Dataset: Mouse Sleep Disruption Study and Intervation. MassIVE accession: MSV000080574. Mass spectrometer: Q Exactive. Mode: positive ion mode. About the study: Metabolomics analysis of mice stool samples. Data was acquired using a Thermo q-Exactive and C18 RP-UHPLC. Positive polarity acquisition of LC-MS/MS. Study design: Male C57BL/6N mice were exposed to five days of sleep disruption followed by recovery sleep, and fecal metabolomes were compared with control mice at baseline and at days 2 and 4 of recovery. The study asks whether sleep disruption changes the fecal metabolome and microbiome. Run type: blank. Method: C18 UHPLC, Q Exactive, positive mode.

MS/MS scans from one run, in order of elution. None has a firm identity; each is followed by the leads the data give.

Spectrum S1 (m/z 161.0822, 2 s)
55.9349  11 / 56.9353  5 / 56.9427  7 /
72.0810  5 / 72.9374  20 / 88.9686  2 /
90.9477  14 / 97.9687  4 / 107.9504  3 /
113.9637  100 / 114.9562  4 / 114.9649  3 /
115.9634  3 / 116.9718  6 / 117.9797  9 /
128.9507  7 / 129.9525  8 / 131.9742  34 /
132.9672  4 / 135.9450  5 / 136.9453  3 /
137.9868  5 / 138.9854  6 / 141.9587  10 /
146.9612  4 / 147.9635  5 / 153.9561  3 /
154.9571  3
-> Reads as inorganic or metal-containing ion.

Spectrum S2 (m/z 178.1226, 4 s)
55.9349  5 / 58.0656  20 <C3H8N+ dimethyliminium> / 59.0734  1 /
70.9582  1 / 72.9373  1 / 88.0217  1 /
88.9684  3 / 90.9478  2 / 91.0542  10 <C7H7+> /
105.0334  2 <C7H5O+ benzoyl> / 107.9504  2 / 113.9634  1 /
119.0491  45 <C8H7O+ (piece *CC(=O)c1ccccc1)> / 120.0525  4 / 125.9610  3 /
128.9507  17 / 135.9453  7 / 146.9612  9 /
153.9558  4 / 155.9745  3 / 158.9610  2 /
160.0385  1 / 178.1226  100 <precursor>
-> [M]+ of C11H16NO, probably trimethyl(phenacyl)azanium, C[N+](C)(C)CC(=O)c1ccccc1.
Structure candidates for C11H16NO [M]+, most likely first: trimethyl(phenacyl)azanium, C[N+](C)(C)CC(=O)c1ccccc1 75%; something else 25%

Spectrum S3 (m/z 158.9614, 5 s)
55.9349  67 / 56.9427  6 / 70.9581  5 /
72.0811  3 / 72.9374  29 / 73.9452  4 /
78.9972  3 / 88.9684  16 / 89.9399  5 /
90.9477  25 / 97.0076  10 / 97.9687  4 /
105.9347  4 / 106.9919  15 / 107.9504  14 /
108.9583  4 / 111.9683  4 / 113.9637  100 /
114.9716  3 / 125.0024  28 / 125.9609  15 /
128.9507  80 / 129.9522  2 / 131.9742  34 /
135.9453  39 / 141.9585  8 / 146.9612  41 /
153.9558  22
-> Reads as inorganic or metal-containing ion.

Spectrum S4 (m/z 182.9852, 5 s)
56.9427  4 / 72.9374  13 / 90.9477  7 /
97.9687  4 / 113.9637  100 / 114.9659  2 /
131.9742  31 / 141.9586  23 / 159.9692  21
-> Reads as inorganic or metal-containing ion.

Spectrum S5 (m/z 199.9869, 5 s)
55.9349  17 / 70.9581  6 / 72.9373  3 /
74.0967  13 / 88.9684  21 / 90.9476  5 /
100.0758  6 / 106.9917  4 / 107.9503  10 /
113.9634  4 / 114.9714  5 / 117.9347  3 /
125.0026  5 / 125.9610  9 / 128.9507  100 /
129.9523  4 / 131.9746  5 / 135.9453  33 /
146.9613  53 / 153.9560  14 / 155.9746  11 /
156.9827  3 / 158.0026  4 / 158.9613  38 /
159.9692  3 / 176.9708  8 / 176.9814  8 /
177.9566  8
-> Reads as inorganic or metal-containing ion.

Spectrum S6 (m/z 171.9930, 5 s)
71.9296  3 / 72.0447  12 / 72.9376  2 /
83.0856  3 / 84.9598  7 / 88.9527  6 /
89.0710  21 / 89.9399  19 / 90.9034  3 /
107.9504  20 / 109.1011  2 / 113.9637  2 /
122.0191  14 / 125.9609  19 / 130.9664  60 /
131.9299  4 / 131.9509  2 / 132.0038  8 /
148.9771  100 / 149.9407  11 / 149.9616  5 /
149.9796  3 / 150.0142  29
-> Reads as inorganic or metal-containing ion. A better scan would help confirm this.

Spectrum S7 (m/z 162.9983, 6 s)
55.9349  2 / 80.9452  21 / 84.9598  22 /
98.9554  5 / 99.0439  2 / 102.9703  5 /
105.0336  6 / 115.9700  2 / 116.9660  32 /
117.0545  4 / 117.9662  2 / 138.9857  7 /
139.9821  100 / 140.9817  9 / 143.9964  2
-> Reads as inorganic or metal-containing ion.

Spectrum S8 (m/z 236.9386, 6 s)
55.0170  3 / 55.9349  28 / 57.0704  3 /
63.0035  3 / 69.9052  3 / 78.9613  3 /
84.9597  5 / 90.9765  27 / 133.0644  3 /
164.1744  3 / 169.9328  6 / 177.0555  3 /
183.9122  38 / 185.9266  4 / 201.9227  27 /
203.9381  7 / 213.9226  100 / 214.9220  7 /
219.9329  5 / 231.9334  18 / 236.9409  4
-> Reads as inorganic or metal-containing ion.

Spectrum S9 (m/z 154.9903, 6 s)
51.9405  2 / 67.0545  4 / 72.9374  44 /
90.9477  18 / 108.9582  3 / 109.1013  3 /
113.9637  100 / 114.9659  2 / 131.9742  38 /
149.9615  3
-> Reads as inorganic or metal-containing ion.

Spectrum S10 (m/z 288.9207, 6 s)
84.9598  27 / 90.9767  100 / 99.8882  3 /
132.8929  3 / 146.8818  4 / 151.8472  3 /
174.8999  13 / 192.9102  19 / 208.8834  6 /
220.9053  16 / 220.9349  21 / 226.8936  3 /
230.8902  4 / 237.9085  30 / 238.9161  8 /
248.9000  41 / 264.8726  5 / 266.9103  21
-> Reads as inorganic or metal-containing ion.

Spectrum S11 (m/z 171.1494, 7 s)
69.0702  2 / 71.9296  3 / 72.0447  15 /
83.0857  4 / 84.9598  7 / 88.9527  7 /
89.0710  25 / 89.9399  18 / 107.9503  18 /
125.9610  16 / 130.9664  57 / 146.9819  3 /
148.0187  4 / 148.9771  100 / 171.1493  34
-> Ion formula probably C9H19N2O+. Much of the strong signal is not assigned to this ion.

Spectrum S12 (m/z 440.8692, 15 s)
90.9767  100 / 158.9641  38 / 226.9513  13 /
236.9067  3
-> Reads as inorganic or metal-containing ion.

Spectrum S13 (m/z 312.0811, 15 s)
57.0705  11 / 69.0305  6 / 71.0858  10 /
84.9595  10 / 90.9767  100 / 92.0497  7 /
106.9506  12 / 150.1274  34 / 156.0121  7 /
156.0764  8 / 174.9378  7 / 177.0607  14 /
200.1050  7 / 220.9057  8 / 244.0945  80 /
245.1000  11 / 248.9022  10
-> No confident formula. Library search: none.

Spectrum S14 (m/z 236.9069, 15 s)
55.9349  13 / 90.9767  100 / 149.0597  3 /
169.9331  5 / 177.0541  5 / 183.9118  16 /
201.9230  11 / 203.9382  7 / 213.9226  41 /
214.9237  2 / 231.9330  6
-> Reads as inorganic or metal-containing ion.

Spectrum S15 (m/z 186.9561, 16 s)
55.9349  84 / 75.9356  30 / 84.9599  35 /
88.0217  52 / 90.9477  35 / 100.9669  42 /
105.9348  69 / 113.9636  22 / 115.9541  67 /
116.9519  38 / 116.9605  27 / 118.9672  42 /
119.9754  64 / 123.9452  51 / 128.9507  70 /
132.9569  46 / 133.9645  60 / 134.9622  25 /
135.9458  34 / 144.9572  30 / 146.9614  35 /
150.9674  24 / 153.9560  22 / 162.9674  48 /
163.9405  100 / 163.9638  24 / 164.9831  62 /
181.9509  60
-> Reads as inorganic or metal-containing ion.

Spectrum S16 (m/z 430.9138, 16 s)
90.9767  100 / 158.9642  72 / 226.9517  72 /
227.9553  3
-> Probably not a sample metabolite as such: salt cluster ion, C6H6O12Na7+.

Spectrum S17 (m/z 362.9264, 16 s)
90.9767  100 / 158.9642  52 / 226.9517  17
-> Probably not a sample metabolite as such: salt cluster ion, C5H5O10Na6+.

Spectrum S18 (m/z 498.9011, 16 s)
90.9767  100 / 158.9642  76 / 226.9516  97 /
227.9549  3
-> Probably not a sample metabolite as such: salt cluster ion, C7H3O10F6Na6+.

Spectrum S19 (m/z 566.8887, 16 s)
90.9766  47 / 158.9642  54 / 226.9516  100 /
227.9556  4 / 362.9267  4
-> Reads as inorganic or metal-containing ion.
